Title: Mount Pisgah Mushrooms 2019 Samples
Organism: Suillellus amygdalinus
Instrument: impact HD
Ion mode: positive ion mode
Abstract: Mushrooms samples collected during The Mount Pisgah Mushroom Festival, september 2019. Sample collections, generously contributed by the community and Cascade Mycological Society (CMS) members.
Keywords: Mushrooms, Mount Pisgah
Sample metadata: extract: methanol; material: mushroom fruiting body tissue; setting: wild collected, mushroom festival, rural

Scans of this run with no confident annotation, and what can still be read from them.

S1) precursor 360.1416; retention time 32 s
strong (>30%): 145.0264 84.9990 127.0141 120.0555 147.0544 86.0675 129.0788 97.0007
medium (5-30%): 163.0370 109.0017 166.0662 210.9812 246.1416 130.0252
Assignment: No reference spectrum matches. Formula: undetermined. Small ions: 120.0555 C6H6N3+.

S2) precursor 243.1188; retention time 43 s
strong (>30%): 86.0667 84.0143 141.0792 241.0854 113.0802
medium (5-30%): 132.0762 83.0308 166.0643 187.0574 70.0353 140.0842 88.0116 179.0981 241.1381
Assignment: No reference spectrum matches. Formula: undetermined.

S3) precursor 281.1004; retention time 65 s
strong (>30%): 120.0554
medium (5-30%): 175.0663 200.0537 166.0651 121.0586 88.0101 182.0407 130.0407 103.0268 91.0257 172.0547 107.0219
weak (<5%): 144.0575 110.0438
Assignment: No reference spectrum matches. Tentative formulas, best first: C10H13N6O4+ (score 0.11, explains 57%). Small ions: 120.0554 C6H6N3+.

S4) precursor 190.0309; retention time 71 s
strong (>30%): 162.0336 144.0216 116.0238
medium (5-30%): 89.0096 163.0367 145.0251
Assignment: Probably not a sample metabolite as such: calcium adduct ion, CaC6H13NOCl+.

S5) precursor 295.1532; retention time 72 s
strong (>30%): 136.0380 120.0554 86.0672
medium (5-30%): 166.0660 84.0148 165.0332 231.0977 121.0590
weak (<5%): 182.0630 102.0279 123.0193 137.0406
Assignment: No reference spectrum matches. Formula: undetermined. Small ions: 120.0554 C6H6N3+.

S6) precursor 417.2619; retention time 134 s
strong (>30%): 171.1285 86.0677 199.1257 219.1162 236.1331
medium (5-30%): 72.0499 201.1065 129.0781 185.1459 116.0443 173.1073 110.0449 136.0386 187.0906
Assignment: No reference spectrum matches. Formula: undetermined. Small ions: 173.1073 C11H13N2+.

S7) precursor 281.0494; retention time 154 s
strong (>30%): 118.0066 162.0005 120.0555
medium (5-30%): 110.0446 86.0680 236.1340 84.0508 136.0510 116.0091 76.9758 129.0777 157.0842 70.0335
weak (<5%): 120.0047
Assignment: Tentative composition C14H9N4OS+.

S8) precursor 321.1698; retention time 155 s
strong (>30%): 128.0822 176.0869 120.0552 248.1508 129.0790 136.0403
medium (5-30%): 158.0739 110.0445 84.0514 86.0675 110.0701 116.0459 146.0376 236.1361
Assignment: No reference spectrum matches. Formula: undetermined. Small ions: 120.0552 C6H6N3+.

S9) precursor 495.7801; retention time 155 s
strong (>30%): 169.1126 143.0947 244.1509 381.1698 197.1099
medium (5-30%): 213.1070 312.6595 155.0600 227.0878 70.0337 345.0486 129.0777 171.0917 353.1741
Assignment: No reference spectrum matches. Formula: undetermined. Small ions: 171.0917 C11H11N2+.

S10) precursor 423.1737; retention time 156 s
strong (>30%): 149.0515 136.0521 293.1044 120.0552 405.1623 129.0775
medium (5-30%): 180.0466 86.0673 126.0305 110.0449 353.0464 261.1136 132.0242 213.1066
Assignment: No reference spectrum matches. Formula: undetermined. Precursor loses H2O to 405.1623. Small ions: 120.0552 C6H6N3+.

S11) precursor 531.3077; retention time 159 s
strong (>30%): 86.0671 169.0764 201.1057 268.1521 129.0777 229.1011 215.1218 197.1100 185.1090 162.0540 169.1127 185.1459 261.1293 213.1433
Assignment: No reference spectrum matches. Formula: undetermined.

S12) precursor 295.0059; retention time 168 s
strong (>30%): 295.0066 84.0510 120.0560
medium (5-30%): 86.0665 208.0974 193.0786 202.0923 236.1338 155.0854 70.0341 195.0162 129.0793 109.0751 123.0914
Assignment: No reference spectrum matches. Formula: undetermined.

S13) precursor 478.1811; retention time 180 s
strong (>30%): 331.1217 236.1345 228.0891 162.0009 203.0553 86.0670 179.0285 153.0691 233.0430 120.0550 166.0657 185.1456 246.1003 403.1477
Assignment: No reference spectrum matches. Formula: undetermined. Precursor loses C2H5NO2 to 403.1477. Small ions: 120.0550 C6H6N3+.

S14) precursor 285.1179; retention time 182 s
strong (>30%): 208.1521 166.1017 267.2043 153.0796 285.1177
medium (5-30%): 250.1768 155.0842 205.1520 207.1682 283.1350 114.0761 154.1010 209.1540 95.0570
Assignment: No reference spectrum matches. Formula: undetermined. Precursor loses HPO3 to 205.1520.

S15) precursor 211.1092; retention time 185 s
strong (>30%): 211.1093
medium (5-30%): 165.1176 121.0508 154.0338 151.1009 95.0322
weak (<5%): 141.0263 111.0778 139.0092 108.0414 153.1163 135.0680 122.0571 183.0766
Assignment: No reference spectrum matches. Formula: undetermined. Precursor loses C2H4 to 183.0766.

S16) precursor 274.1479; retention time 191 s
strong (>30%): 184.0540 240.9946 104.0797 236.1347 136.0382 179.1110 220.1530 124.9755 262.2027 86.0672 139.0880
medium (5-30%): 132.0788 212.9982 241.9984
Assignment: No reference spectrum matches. Formula: undetermined.

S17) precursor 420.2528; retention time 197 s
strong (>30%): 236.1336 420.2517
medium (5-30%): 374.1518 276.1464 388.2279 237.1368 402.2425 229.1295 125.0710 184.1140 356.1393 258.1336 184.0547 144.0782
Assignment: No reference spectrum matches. Formula: undetermined. Precursor loses H2O to 402.2425. Small ions: 125.0710 C6H9N2O+.

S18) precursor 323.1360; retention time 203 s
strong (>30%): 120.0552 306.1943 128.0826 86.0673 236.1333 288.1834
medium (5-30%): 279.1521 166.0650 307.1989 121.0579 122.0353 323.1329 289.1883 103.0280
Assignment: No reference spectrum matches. Formula: undetermined. Precursor loses C8H13NO5 to 120.0552. Small ions: 120.0552 C6H6N3+.

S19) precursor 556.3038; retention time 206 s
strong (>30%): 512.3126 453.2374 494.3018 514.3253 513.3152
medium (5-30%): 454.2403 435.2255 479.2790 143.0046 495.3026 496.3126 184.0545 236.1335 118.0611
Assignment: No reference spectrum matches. Formula: undetermined. Precursor loses CO2 to 512.3126.

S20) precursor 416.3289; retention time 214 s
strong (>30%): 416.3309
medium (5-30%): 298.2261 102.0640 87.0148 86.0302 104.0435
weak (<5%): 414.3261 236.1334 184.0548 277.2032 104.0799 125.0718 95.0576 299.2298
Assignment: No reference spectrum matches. Formula: undetermined.

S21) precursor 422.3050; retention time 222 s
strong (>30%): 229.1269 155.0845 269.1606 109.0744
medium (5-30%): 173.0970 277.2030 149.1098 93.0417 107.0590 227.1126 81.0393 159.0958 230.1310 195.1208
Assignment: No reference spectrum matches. Formula: undetermined.

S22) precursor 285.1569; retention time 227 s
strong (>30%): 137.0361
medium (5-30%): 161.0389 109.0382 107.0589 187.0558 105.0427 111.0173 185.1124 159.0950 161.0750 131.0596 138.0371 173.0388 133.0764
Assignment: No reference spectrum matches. Formula: undetermined. Small ions: 133.0764 C8H9N2+, 131.0596 C8H7N2+.

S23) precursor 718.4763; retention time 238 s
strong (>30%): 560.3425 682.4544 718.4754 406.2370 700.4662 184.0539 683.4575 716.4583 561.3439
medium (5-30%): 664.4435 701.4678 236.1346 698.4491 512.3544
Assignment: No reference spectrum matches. Formula: undetermined. Precursor loses H2O to 700.4662, 2 H2O to 682.4544, 3 H2O to 664.4435.

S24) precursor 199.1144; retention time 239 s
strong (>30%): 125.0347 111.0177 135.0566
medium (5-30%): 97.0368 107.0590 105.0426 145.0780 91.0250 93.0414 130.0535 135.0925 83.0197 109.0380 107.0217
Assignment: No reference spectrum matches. Formula: undetermined.

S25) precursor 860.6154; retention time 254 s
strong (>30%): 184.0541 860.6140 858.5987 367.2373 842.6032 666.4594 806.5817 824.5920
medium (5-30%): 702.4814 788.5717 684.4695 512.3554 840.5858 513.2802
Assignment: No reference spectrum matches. Formula: undetermined. Precursor loses H2O to 842.6032, 2 H2O to 824.5920, 3 H2O to 806.5817.

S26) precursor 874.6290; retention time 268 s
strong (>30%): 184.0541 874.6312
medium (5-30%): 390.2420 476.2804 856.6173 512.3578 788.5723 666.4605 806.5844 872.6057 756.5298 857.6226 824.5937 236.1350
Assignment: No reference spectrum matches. Formula: undetermined. Precursor loses H2O to 856.6173.

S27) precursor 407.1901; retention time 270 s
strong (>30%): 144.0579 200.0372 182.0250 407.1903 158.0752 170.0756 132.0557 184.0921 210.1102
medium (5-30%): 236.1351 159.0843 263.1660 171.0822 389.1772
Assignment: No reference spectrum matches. Formula: undetermined. Precursor loses H2O to 389.1772.

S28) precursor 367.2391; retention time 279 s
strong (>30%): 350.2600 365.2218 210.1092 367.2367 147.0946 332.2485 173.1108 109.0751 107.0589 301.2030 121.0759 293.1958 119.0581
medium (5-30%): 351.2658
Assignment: Tentative composition C23H31N2O2+. This scan alone may not settle the call. Some main peaks are unassigned, so the spectrum may be mixed.

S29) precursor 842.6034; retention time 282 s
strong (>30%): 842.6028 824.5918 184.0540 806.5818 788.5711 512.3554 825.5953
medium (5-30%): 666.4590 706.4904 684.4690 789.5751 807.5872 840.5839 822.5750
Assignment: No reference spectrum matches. Formula: undetermined. Precursor loses H2O to 824.5918, 2 H2O to 806.5818, 3 H2O to 788.5711.
